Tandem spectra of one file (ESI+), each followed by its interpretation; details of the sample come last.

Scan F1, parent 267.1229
81.0700:5[C6H9+] 83.0857:2 93.0699:4[C7H9+] 95.0855:6[C7H11+] 98.9842:100 105.0700:3 107.0855:4 109.0648:4 109.1012:5[C8H13+] 111.0806:3 115.0390:8[C5H7O3+] 119.0855:3 121.1013:3 123.1168:3 125.0233:4 133.1011:3 135.0802:3 137.0598:3 137.0960:5[C9H13O+] 143.0338:2 151.0751:3 153.0909:3 155.0468:9 155.0701:7[C8H11O3+] 161.0960:2 165.0912:4 179.1067:11[C11H15O2+ (loss of C3H4O3)] 189.0909:7[C12H13O2+ (loss of C2H6O3)] 191.1430:7 193.1221:4[C12H17O2+ (loss of C2H2O3)] 207.1016:91[C12H15O3+ (loss of C2H4O2)] 211.1099:3 211.1327:14[C12H19O3+ (loss of C2O2)] 235.0965:66[C13H15O4+ (loss of CH4O)] 235.1692:6 249.1857:5
Result: Ion C14H19O5+, likely [M+H]+ of C14H18O5; structure open. Retention 616 s.

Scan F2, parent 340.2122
81.0701:5[C6H9+] 83.0857:3 85.0650:2 93.0699:3 95.0856:5[C7H11+] 105.0697:2 107.0856:4 109.1012:4 111.0806:2 114.1279:2 115.0389:8[C5H7O3+] 119.0854:3 121.1009:3 123.1170:2 125.0232:2 133.1011:3 135.1170:2 145.1010:3 147.1169:3 153.0914:2 155.1431:3 179.1069:2 189.0911:3 207.1016:57[C12H15O3+] 235.0966:100 267.1227:63[C14H19O5+ (loss of C4H11N)] 273.1846:3 291.1951:3 305.2101:2 305.2460:4
Result: Best ion formula, uncertain: C18H30NO5+. Retention 617 s.

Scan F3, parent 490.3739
81.0701:2 86.0965:3 95.0856:3 104.1070:95[C5H14NO+] 107.0855:3 109.1011:3 119.0856:2 121.1010:2 132.1019:19[C6H14NO2+] 133.1011:2 490.3737:100[C26H52NO7+ precursor]
Result: [M+H]+ of C26H51NO7; a weak lead is LDGCC 16:0, CCCCCCCCCCCCCCCC(=O)OCC(O)COC(OCC[N+](C)(C)C)C(=O)[O-] or something close to it. Retention 621 s.
Structure candidates for C26H51NO7 [M+H]+, most likely first: 0.70 LDGCC 16:0, CCCCCCCCCCCCCCCC(=O)OCC(O)COC(OCC[N+](C)(C)C)C(=O)[O-] | 0.30 something else

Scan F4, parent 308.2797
85.1013:19[C6H13+] 89.0597:93 107.0702:7[C4H11O3+] 133.0859:19 151.0965:100[C6H15O4+] 291.2528:8[C16H35O4+ (loss of NH3)]
Result: [M+NH4]+ of C16H34O4; a weak lead is 2-[2-(2-decoxyethoxy)ethoxy]ethanol, CCCCCCCCCCOCCOCCOCCO or something close to it. Likely class: Organooxygen compounds. Retention 621 s.
Structure candidates for C16H34O4 [M+NH4]+, most likely first: 0.56 2-[2-(2-decoxyethoxy)ethoxy]ethanol, CCCCCCCCCCOCCOCCOCCO | 0.11 2-[2-[2-(8-methylnonoxy)ethoxy]ethoxy]ethanol, CC(C)CCCCCCCOCCOCCOCCO | 0.33 something else

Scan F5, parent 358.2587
81.0700:7[C6H9+] 83.0856:3 86.0965:100[C5H12N+] 88.0393:5[C3H6NO2+] 93.0699:4[C7H9+] 95.0855:7[C7H11+] 107.0854:3 109.1012:3 121.1011:2 144.1018:6[C7H14NO2+] 146.1175:26[C7H16NO2+] 149.1325:13[C11H17+] 167.1430:6[C11H19O+] 177.1273:3 185.1535:2 194.1538:6[C12H20NO+] 212.1645:3 262.2166:2 280.2271:7[C17H30NO2+ (loss of C2H6O3)] 298.2376:80[C17H32NO3+ (loss of C2H4O2)] 326.2331:5[C18H32NO4+ (loss of CH4O)]
Result: Ion C19H36NO5+, likely [M+H]+ of C19H35NO5; structure open. Retention 623 s.

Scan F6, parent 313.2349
81.0700:10[C6H9+] 83.0857:15[C6H11+] 85.0650:3[C5H9O+] 91.0543:4[C7H7+] 93.0699:5[C7H9+] 95.0493:3[C6H7O+] 95.0856:12[C7H11+] 97.1014:4[C7H13+] 99.0804:4[C6H11O+] 105.0699:5[C8H9+] 107.0855:8[C8H11+] 109.0649:3[C7H9O+] 109.1013:9[C8H13+] 111.0804:4[C7H11O+] 119.0855:7[C9H11+] 121.0646:3 121.1012:7 123.0805:4 123.1168:6[C9H15+] 131.0856:3 133.1010:6 135.1170:3[C10H15+] 145.1010:6 147.1168:4[C11H15+] 157.1013:4 159.1166:4 169.1008:3 171.1167:4 175.1114:3 185.1319:3 197.1324:3 253.2361:5 257.1361:6 267.1754:3 295.1702:5 313.2361:100[C16H34NaO4+ precursor]
Result: Ion C16H34NaO4+, likely [M+Na]+ of C16H34O4; structure open. This ion alone may not settle the call. Retention 624 s.

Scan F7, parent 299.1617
81.0700:7[C6H9+] 83.0856:36[C6H11+] 93.0699:4[C7H9+] 95.0855:8[C7H11+] 98.9841:17[H4O4P+] 101.0961:55[C6H13O+] 105.0699:4[C8H9+] 107.0855:5[C8H11+] 109.0649:3 109.1012:6[C8H13+] 119.0854:6[C9H11+] 121.1011:4 123.1167:3 124.9996:5[C2H6O4P+] 131.0855:4 133.1010:7 135.0804:3 143.0104:19[C2H8O5P+] 145.1012:5[C11H13+] 147.1167:3 155.0852:3 157.1012:4[C12H13+] 159.1168:5[C12H15+] 169.1010:4 171.1162:4 175.1117:3 183.1167:4 197.1324:5 199.0728:100[C6H16O5P+] 211.1486:4 225.1268:3 239.1792:3 243.1001:4 253.1952:10 281.1899:6 299.1622:38[C12H28O6P+ precursor]
Result: [M+H]+ of C12H27O6P; probably Bis(2-butoxyethyl) hydrogen phosphate, CCCCOCCOP(=O)(O)OCCOCCCC or a near isomer. Retention 627 s.
Structure candidates for C12H27O6P [M+H]+, most likely first: 0.31 Bis(2-butoxyethyl) hydrogen phosphate, CCCCOCCOP(=O)(O)OCCOCCCC | 0.69 something else

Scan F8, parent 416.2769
76.0396:7 79.0544:4 81.0701:11[C6H9+] 83.0857:23[C6H11+] 93.0699:8[C7H9+] 95.0856:13[C7H11+] 98.9843:7[H4O4P+] 99.0440:4 101.0961:26[C6H13O+] 105.0698:7[C8H9+] 107.0856:8[C8H11+] 109.0648:5[C7H9O+] 109.1011:11[C8H13+] 111.0803:5[C7H11O+] 119.0853:7[C9H11+] 121.0646:4 121.1014:8 123.0804:4 123.1166:5[C9H15+] 127.1116:11[C8H15O+] 133.1010:5 135.1168:9[C10H15+] 137.0960:4 143.0105:12[C2H8O5P+] 145.1011:6[C11H13+] 149.0957:4 153.1273:4 159.1168:5[C12H15+] 161.1323:4 191.1794:4[C14H23+] 195.1375:7[C12H19O2+] 199.0728:100[C6H16O5P+] 228.1609:5 299.1618:71[C12H28O6P+] 381.2407:5[C18H38O6P+ (loss of H2O + NH3)] 399.2521:42
Result: [M+NH4]+ of C18H39O7P; probably Tri(butoxyethyl)phosphate, CCCCOCCOP(=O)(OCCOCCCC)OCCOCCCC or a near isomer. Retention 627 s.
Structure candidates for C18H39O7P [M+NH4]+, most likely first: 0.41 Tri(butoxyethyl)phosphate, CCCCOCCOP(=O)(OCCOCCCC)OCCOCCCC | 0.05 tris[2-(2-methylpropoxy)ethyl] phosphate, CC(C)COCCOP(=O)(OCCOCC(C)C)OCCOCC(C)C | 0.54 something else

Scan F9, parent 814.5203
79.0546:8[C6H7+] 81.0700:18[C6H9+] 83.0858:8[C6H11+] 91.0540:12[C7H7+] 93.0702:13[C7H9+] 95.0492:14[C6H7O+] 95.0856:18[C7H11+] 101.0963:10[C6H13O+ from *CCOCCCC] 105.0696:12[C8H9+] 107.0854:14[C8H11+] 109.0647:7[C7H9O+] 109.1013:17[C8H13+] 119.0858:11[C9H11+] 121.0644:9[C8H9O+] 121.1011:20 131.0855:12[C10H11+] 133.1009:13 135.0805:14[C9H11O+] 135.1166:11[C10H15+] 145.1013:14[C11H13+] 147.1170:7[C11H15+] 149.0962:10[C10H13O+] 157.1015:7[C12H13+] 159.1169:10[C12H15+] 161.0957:7[C11H13O+] 165.0909:9[C10H13O2+] 165.1277:7[C11H17O+] 173.1321:10[C13H17+] 184.0730:21[C5H15NO4P+] 199.0731:58[C6H16O5P+] 229.1591:8[C16H21O+] 236.1496:10[C10H22NO5+] 299.1628:66 313.2719:8 335.2581:14[C21H35O3+] 399.2501:100[C18H40O7P+]
Result: [2M+NH4]+ of C18H39O7P, probably Tri(butoxyethyl)phosphate, CCCCOCCOP(=O)(OCCOCCCC)OCCOCCCC. This ion alone may not settle the call. Retention 628 s.

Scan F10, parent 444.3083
81.0700:58[C6H9+] 83.0857:40[C6H11+] 85.0649:26[C5H9O+] 91.0542:28[C7H7+] 93.0699:100[C7H9+] 95.0492:33[C6H7O+] 95.0855:57[C7H11+] 105.0699:41[C8H9+] 107.0855:57[C8H11+] 109.0649:34[C7H9O+] 109.1011:53[C8H13+] 111.0805:25[C7H11O+] 119.0854:36[C9H11+] 121.0648:20[C8H9O+] 121.1012:33 123.0804:24 123.1170:29[C9H15+] 125.0961:23[C8H13O+] 131.0854:23[C10H11+] 133.1012:46 135.0803:24[C9H11O+] 135.1169:31[C10H15+] 137.0963:24[C9H13O+] 145.1010:31[C11H13+] 147.1165:34[C11H15+] 149.0963:32[C10H13O+] 157.1009:21[C12H13+] 159.1168:28[C12H15+] 163.1117:21[C11H15O+] 171.1165:25[C13H15+] 173.1324:23[C13H17+] 175.1118:21[C12H15O+] 199.0730:84[C6H16O5P+] 299.1618:73[C12H28O6P+] 399.2512:40[C18H40O7P+ (loss of C2H7N)] 409.2748:21
Result: Ion C20H47NO7P+, likely [M+NH4]+ of C20H43O7P; structure open. This scan alone may not settle the call. Retention 628 s.

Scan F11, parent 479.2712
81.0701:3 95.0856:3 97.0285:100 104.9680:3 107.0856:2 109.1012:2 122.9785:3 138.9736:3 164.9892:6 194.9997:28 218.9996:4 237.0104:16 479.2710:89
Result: Ranked ion formulas (unconfirmed): C30H40O3P+ (score 0.60, explains 85%); C20H39N4O9+ (score 0.35, explains 85%). Top candidate: [M+H]+ of C30H39O3P. Fragments with one fitting formula: 97.0285 C5H5O2+. Retention 629 s.

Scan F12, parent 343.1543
75.0556:5 81.0702:14[C6H9+] 83.0494:5[C5H7O+] 83.0857:6[C6H11+] 91.0543:5[C7H7+] 93.0699:11[C7H9+] 95.0491:6[C6H7O+] 95.0855:18[C7H11+] 97.1012:25[C7H13+] 105.0336:59[C7H5O+] 105.0700:8[C8H9+] 107.0855:14[C8H11+] 109.0649:6[C7H9O+] 109.1013:13[C8H13+] 119.0856:12[C9H11+] 121.1012:13 123.1167:7[C9H15+] 131.0854:6[C10H11+] 133.1012:10 135.1168:9[C10H15+] 143.0853:5[C11H11+] 145.1012:10[C11H13+] 147.1167:7[C11H15+] 157.1013:7[C12H13+] 158.1177:19 159.0806:8[C11H11O+] 159.1172:8[C12H15+] 163.0754:100[C10H11O2+] 171.1173:5[C13H15+] 173.0961:8[C12H13O+] 173.1330:6[C13H17+] 201.1275:6[C14H17O+] 231.1381:69[C15H19O2+] 280.2639:6 282.2425:5 325.2161:19
Result: [M+H]+ of C20H22O5; best candidate, uncertain: Di(propylene glycol) dibenzoate, CC(COCC(C)OC(=O)c1ccccc1)OC(=O)c1ccccc1. Retention 630 s.
Structure candidates for C20H22O5 [M+H]+, most likely first: 0.50 Di(propylene glycol) dibenzoate, CC(COCC(C)OC(=O)c1ccccc1)OC(=O)c1ccccc1 | 0.08 2-(2-benzoyloxypropoxy)propyl benzoate, CC(COC(=O)c1ccccc1)OCC(C)OC(=O)c1ccccc1 | 0.07 3-(3-benzoyloxypropoxy)propyl benzoate, O=C(OCCCOCCCOC(=O)c1ccccc1)c1ccccc1 | 0.05 1-(1-benzoyloxypropoxy)propyl benzoate, CCC(OC(=O)c1ccccc1)OC(CC)OC(=O)c1ccccc1 | 0.30 something else

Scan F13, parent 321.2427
81.0701:31[C6H9+] 93.0700:25[C7H9+] 95.0855:35[C7H11+] 105.0699:17[C8H9+] 107.0856:29[C8H11+] 109.0648:14[C7H9O+] 109.1013:32[C8H13+] 119.0855:34[C9H11+] 121.1011:32 123.0804:14 123.1169:24[C9H15+] 133.1012:24 135.1168:22[C10H15+] 145.1013:18[C11H13+] 147.1168:19[C11H15+] 149.1324:14[C11H17+] 151.1118:28[C10H15O+] 159.1169:19[C12H15+] 161.1326:15[C12H17+] 173.1322:15[C13H17+] 175.1485:22[C13H19+] 187.1478:14[C14H19+] 191.1066:15[C12H15O2+] 201.1636:15[C15H21+] 202.1671:33 203.1433:17[C14H19O+] 204.1467:30 240.1828:15 247.1694:28[C16H23O2+ (loss of C4H10O)] 258.1935:25 286.1885:25 289.1800:17 303.1959:16 303.2320:46[C20H31O2+ (loss of H2O)] 304.1991:100 321.2394:36[C20H33O3+ precursor]
Result: Ion C20H33O3+, likely [M+H]+ of C20H32O3; structure open. Retention 630 s.
Structure candidates for C20H32O3 [M+H]+, most likely first: 0.06 6-Oxocativic acid, CC1=CC(=O)C2C(C)(C)CCCC2(C)C1CCC(C)CC(=O)O | 0.05 Isocupressic acid, C=C1CCC2C(C)(C(=O)O)CCCC2(C)C1CCC(C)=CCO | 0.89 something else

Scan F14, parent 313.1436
81.0700:27[C6H9+] 83.0856:25[C6H11+] 85.0650:9[C5H9O+] 91.0542:64[C7H7+] 93.0699:12[C7H9+] 95.0491:16[C6H7O+] 95.0856:27[C7H11+] 105.0697:15[C8H9+] 107.0857:18[C8H11+] 109.0648:12[C7H9O+] 109.1012:18[C8H13+] 119.0854:16[C9H11+] 121.1012:29 123.1167:11[C9H15+] 131.0856:9[C10H11+] 133.1013:16 135.0804:13[C9H11O+] 136.0838:8 145.1012:10[C11H13+] 147.0802:9[C10H11O+] 147.1171:10[C11H15+] 149.0234:33[C8H5O3+] 149.0961:15[C10H13O+] 155.0852:10[C12H11+] 157.1015:8[C12H13+] 159.1168:19[C12H15+] 169.1012:9[C13H13+] 171.1169:11[C13H15+] 173.1323:12[C13H17+] 183.1161:10[C14H15+] 197.1325:12[C15H17+] 211.1481:21[C16H19+] 215.1432:20[C15H19O+ (loss of C4H2O3)] 253.1950:100 281.1898:10 295.1692:16
Result: Ion C19H21O4+, likely [M+H]+ of C19H20O4; structure open. Retention 633 s.

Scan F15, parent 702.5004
79.0546:11[C6H7+] 81.0701:21[C6H9+] 83.0858:12[C6H11+] 85.0647:9[C5H9O+] 87.0806:22[C5H11O+] 89.0597:10[C4H9O2+] 91.0539:10[C7H7+] 93.0699:20[C7H9+] 95.0491:21[C6H7O+] 95.0856:22[C7H11+] 97.1011:10[C7H13+] 99.0441:13[C5H7O2+] 104.1070:66 105.0700:14[C8H9+] 107.0857:21[C8H11+] 109.0648:17[C7H9O+] 109.1014:38[C8H13+] 119.0853:11[C9H11+] 121.1011:18 123.0805:11 123.1172:12[C9H15+] 125.0960:9[C8H13O+] 132.1017:12 133.1012:14 145.1009:16[C11H13+] 145.1220:13[C8H17O2+] 147.1167:13[C11H15+] 159.1170:14[C12H15+] 161.1330:12[C12H17+] 184.0735:20[C9H12O4+•] 185.1335:10[C14H17+] 227.2006:100[C14H27O2+] 236.1492:10[C10H22NO5+] 652.4435:26 670.5210:21 702.4967:31[C34H72NO13+ precursor]
Result: The ion is C34H72NO13+. This scan alone may not settle the call. Retention 634 s.

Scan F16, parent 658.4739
81.0701:8[C6H9+] 83.0858:13[C6H11+] 89.0599:11[C4H9O2+] 93.0701:3 95.0493:3 95.0854:5[C7H11+] 99.0438:3 99.0803:3 101.0962:52[C6H13O+] 104.1072:3 105.0702:3 107.0855:4 109.0647:3 109.1014:5[C8H13+] 115.0754:3 117.0911:58[C6H13O2+] 119.0856:4 121.1012:4 133.0860:9 133.1012:3 135.0803:3 144.1021:2 145.1013:4 149.0961:2 159.1169:3 159.1381:25[C9H19O2+] 175.1333:10[C9H19O3+] 201.1117:3 217.1801:6[C12H25O3+] 227.2007:100[C14H27O2+] 233.1745:6[C12H25O4+] 236.1496:13[C10H22NO5+] 335.2584:3 420.2216:3 456.3699:3 474.3806:4
Result: Ion C32H68NO12+, likely [M+NH4]+ of C32H64O12; structure open. This scan alone may not settle the call. Retention 635 s.
Structure candidates for C32H64O12 [M+NH4]+, most likely first: 0.29 CCCCCCCCCCCC(=O)OCCOCCOCCOCCOCCOCCOCCOCCOCCOCCO | 0.71 something else

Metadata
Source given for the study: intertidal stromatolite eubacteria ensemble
Instrument: Q Exactive
Sample metadata: method: C18 reverse phase, positive ESI, Q Exactive; setting: stromatolite barrage pool; site: S6; material: pool water (dissolved organic matter)
Data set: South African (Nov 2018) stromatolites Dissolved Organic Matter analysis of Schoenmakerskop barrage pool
